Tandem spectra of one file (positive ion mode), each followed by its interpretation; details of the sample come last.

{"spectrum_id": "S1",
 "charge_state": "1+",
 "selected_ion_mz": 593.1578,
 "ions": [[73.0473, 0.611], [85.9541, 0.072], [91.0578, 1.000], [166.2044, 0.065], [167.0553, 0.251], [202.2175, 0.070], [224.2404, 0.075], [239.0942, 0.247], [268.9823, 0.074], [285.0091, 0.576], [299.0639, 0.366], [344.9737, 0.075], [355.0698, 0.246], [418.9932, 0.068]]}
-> Likely siloxane background ion. (p = 0.95). It comes off at 60 s.

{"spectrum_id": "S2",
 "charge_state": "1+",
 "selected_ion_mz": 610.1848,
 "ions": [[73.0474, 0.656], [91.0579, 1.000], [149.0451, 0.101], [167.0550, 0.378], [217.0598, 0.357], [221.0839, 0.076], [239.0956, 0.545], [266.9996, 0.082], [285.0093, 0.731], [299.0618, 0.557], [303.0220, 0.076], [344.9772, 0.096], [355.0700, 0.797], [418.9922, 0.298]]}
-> Likely siloxane background ion. (p = 0.95). It comes off at 321 s.

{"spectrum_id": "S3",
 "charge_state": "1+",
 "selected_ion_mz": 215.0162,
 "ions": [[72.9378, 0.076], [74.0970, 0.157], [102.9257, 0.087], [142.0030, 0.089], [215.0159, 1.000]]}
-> Ion formula C6H8NaO7+; adduct and structure open. This ion alone may not settle the call. It comes off at 49 s.

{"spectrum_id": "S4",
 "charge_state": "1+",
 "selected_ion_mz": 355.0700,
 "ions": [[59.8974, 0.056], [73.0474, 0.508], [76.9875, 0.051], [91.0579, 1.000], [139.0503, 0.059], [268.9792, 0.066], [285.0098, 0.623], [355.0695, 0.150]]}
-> Likely siloxane background ion. (p = 0.95). It comes off at 138 s.

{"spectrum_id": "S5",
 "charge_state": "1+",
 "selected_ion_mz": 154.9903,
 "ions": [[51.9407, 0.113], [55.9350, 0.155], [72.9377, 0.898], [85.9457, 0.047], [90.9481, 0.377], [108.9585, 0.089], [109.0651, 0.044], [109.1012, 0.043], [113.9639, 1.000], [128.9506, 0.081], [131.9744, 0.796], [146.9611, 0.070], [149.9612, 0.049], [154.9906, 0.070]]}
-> Likely inorganic or metal-containing ion. (p = 0.80). It comes off at 337 s.

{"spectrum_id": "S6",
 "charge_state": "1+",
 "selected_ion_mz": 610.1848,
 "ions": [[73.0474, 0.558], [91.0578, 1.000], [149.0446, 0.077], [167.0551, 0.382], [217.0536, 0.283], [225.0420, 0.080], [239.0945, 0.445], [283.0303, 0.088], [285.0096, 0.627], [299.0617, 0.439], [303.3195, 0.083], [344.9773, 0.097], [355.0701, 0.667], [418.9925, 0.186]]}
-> Likely siloxane background ion. (p = 0.95). It comes off at 210 s.

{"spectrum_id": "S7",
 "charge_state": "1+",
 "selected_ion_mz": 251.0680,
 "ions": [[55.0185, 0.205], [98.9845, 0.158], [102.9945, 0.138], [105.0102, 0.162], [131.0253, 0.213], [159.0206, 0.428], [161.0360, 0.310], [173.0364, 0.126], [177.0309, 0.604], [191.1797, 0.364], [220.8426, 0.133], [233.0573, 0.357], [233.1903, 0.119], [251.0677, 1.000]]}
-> [M+H]+ of C9H15O6P; best candidate, uncertain: TCEP, O=C(O)CCP(CCC(=O)O)CCC(=O)O. Class: Carboxylic acids and derivatives. (p = 0.58). It comes off at 141 s.
Fragment ions: 55.0185: C3H3O+; 98.9845: H4O4P+; 159.0206: C6H8O3P+ loss of C3H8O3; 161.0360: C6H10O3P+ loss of C3H6O3; 173.0364: C7H10O3P+ loss of C2H6O3; 177.0309: C6H10O4P+ loss of C3H6O2; 233.0573: C9H14O5P+ loss of H2O; 251.0677: C9H16O6P+ precursor
Possible structures for C9H15O6P [M+H]+ (probability): TCEP, O=C(O)CCP(CCC(=O)O)CCC(=O)O 0.58; C=C(CP(CCC(=O)O)CCC(=O)O)OO 0.05; something else 0.37

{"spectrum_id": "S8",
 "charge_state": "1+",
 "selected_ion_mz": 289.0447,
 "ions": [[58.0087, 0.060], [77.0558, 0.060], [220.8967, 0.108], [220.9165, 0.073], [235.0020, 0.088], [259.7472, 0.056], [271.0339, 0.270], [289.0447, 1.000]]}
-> Tentative composition C9H15NaO7P+. This ion alone may not settle the call. It comes off at 45 s.

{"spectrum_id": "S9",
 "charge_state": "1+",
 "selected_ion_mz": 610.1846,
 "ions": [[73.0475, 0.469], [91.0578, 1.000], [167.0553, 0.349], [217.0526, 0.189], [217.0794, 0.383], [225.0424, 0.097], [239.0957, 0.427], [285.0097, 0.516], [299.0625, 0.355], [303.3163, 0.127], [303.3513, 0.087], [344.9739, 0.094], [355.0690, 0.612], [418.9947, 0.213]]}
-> Likely siloxane background ion. (p = 0.95). It comes off at 532 s.

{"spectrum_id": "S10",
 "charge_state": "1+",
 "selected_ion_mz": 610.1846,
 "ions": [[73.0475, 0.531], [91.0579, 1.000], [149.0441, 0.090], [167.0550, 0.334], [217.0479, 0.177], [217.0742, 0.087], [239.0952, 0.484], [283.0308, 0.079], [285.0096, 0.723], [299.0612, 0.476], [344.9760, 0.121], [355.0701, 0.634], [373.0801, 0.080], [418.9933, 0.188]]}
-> Likely siloxane background ion. (p = 0.95). It comes off at 137 s.

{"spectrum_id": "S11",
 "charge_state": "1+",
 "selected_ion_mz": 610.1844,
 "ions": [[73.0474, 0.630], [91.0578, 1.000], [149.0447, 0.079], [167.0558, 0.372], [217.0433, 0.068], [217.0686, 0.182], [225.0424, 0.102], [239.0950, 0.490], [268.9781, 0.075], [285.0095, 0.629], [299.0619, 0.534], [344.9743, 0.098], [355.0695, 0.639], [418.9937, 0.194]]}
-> Likely siloxane background ion. (p = 0.95). It comes off at 74 s.

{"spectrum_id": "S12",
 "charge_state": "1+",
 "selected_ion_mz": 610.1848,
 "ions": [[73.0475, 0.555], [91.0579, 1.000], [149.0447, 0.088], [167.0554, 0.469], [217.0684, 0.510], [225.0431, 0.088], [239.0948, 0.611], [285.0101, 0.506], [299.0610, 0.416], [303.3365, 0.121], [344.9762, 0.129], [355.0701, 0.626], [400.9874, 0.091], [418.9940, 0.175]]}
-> Likely siloxane background ion. (p = 0.95). It comes off at 426 s.

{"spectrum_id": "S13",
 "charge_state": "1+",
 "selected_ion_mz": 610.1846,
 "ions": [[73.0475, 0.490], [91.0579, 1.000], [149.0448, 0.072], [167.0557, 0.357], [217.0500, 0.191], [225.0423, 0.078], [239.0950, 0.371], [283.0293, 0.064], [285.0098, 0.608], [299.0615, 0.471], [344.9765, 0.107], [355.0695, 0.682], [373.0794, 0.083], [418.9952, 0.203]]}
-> Likely siloxane background ion. (p = 0.95). It comes off at 111 s.

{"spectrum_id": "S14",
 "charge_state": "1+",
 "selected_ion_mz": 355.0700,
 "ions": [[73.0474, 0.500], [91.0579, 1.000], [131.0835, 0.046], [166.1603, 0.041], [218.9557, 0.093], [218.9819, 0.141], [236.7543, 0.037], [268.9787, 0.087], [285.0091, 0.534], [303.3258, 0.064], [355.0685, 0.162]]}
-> Likely siloxane background ion. (p = 0.95). It comes off at 110 s.

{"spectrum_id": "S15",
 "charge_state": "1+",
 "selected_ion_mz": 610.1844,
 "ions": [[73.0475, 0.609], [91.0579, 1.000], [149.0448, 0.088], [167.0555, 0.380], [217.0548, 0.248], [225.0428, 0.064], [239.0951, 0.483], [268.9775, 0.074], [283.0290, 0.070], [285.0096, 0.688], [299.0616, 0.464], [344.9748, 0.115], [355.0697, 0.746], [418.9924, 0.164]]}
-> Likely siloxane background ion. (p = 0.95). It comes off at 42 s.

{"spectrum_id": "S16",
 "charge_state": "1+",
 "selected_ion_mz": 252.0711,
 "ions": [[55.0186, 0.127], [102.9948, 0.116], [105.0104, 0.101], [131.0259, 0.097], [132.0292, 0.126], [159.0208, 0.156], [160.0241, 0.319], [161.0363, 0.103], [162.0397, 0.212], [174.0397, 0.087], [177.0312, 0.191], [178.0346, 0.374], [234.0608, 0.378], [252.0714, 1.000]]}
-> Mass differences fit H2O to 234.0608. It comes off at 47 s.

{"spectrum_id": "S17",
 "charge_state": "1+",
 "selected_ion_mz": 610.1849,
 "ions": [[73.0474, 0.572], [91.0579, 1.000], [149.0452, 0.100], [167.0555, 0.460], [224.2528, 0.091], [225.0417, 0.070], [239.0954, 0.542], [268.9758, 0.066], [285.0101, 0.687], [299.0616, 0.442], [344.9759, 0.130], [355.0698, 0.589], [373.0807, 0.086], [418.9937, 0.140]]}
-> Likely siloxane background ion. (p = 0.95). It comes off at 463 s.

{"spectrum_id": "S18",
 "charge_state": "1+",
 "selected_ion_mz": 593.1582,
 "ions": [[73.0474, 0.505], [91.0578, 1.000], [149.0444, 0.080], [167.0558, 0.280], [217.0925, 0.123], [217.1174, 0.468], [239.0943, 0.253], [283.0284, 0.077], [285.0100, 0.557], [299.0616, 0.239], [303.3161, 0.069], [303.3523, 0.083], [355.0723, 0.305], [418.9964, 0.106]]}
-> Likely siloxane background ion. (p = 0.95). It comes off at 34 s.

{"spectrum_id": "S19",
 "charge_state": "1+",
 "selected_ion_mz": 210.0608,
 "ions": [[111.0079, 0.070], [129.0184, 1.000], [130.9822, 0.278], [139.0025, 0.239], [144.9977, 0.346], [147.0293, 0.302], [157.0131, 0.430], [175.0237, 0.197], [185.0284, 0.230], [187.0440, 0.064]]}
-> Likely Citric acid, O=C(O)CC(O)(CC(=O)O)C(=O)O (C6H8O7, [M+NH4]+). Class: Carboxylic acids and derivatives. (p = 0.90). It comes off at 48 s.
Fragment ions: 111.0079: C5H3O3+ loss of CH9NO4; 129.0184: C5H5O4+ loss of CH7NO3; 147.0293: C5H7O5+ loss of CH5NO2; 157.0131: C6H5O5+ loss of 2 H2O + NH3; 175.0237: C6H7O6+ loss of H2O + NH3
Possible structures for C6H8O7 [M+NH4]+ (probability): Citric acid, O=C(O)CC(O)(CC(=O)O)C(=O)O 0.90; something else 0.10

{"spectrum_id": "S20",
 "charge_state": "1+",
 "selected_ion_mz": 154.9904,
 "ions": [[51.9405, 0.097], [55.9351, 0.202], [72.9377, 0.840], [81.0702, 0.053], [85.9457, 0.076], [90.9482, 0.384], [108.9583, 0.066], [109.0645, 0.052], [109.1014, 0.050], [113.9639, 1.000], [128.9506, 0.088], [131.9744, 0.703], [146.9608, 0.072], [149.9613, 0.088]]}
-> Likely inorganic or metal-containing ion. (p = 0.80). It comes off at 245 s.

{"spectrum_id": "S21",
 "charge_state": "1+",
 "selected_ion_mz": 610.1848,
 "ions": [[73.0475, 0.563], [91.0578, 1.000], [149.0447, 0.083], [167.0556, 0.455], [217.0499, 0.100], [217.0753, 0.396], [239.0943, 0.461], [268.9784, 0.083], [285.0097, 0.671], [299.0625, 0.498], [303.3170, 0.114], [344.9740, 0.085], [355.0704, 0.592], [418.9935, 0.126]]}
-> Likely siloxane background ion. (p = 0.95). It comes off at 389 s.

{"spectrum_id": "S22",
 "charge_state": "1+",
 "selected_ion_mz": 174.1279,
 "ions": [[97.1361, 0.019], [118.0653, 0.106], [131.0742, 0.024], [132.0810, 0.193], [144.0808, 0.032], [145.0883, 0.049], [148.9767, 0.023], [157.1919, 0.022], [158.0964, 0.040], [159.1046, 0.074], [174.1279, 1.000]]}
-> [M+H]+ of C12H15N; probably 2,2,4-Trimethyl-1,2-dihydroquinoline, CC1=CC(C)(C)Nc2ccccc21 or a near isomer. Class: Quinolines and derivatives. (p = 0.72). It comes off at 325 s.
Fragment ions: 118.0653: C8H8N+ loss of C4H8; 131.0742: C9H9N+•; 132.0810: C9H10N+ loss of C3H6; 144.0808: C10H10N+ loss of C2H6; 145.0883: C10H11N+•; 158.0964: C11H12N+ loss of CH4; 159.1046: C11H13N+•; 174.1279: C12H16N+ precursor
Possible structures for C12H15N [M+H]+ (probability): 2,2,4-Trimethyl-1,2-dihydroquinoline, CC1=CC(C)(C)Nc2ccccc21 0.47; something else 0.53

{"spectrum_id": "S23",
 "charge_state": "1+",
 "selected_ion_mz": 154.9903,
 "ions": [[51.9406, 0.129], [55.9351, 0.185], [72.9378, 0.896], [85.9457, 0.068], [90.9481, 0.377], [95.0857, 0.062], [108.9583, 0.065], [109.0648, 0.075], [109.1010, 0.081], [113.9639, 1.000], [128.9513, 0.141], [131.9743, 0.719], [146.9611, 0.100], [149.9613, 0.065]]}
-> Likely inorganic or metal-containing ion. (p = 0.80). It comes off at 221 s.

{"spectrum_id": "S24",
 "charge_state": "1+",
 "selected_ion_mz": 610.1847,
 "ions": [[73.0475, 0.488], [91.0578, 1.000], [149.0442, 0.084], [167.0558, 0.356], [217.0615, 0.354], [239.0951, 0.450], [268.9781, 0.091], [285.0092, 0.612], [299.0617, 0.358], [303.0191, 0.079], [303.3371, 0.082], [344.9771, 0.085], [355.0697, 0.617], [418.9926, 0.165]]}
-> Likely siloxane background ion. (p = 0.95). It comes off at 262 s.

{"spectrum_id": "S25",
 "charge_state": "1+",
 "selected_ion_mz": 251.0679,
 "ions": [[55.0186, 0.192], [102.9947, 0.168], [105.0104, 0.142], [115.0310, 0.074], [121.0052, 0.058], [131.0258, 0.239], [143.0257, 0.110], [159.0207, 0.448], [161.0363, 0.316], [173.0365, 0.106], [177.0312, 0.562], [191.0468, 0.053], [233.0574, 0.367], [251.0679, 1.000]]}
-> [M+H]+ of C9H15O6P; best candidate, uncertain: TCEP, O=C(O)CCP(CCC(=O)O)CCC(=O)O. Class: Carboxylic acids and derivatives. (p = 0.60). It comes off at 52 s.
Fragment ions: 55.0186: C3H3O+; 121.0052: C3H6O3P+; 159.0207: C6H8O3P+ loss of C3H8O3; 161.0363: C6H10O3P+ loss of C3H6O3; 173.0365: C7H10O3P+ loss of C2H6O3; 177.0312: C6H10O4P+ loss of C3H6O2; 191.0468: C7H12O4P+ loss of C2H4O2; 233.0574: C9H14O5P+ loss of H2O; 251.0679: C9H16O6P+ precursor
Possible structures for C9H15O6P [M+H]+ (probability): TCEP, O=C(O)CCP(CCC(=O)O)CCC(=O)O 0.60; C=C(CP(CCC(=O)O)CCC(=O)O)OO 0.05; something else 0.35

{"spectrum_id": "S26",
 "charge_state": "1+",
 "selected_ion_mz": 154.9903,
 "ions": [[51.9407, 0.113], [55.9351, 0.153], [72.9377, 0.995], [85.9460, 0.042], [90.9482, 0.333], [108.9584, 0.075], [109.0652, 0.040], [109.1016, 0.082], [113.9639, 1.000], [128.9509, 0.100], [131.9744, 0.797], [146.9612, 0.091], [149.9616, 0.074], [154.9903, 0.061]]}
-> Likely inorganic or metal-containing ion. (p = 0.80). It comes off at 291 s.

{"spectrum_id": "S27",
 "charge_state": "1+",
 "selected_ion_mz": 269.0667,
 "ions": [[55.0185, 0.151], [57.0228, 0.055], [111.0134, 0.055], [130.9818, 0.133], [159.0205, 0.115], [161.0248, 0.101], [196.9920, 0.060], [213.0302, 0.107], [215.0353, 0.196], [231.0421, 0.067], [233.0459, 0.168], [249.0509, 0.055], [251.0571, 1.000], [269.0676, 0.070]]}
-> Mass differences fit H2O to 251.0571, 2 H2O to 233.0459, 3 H2O to 215.0353. Ranked ion formulas (unconfirmed): C13H9N4O3+ (50% of fragment height). The first would be C13H8N4O3 as [M+H]+. If C13H9N4O3+: fragment formulas: 251.0571 C13H7N4O2+, 55.0185 C3H3O+. It comes off at 50 s.

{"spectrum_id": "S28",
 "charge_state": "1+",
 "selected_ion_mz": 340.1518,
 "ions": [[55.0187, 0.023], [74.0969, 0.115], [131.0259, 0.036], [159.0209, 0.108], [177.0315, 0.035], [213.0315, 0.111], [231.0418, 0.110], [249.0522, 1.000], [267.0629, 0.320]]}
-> Fragments with one fitting formula: 74.0969 C4H12N+. Ranked ion formulas (unconfirmed): C13H27NO7P+ (42% of fragment height). It comes off at 49 s.

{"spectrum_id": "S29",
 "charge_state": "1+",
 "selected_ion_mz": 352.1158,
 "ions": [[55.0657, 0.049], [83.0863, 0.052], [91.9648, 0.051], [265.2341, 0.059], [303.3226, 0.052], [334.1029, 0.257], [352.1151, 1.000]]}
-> Ion formula C18H19NNaO5+; adduct and structure open. This ion alone may not settle the call. It comes off at 414 s.

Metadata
Instrument: Q Exactive HF
This injection: run type: blank
Data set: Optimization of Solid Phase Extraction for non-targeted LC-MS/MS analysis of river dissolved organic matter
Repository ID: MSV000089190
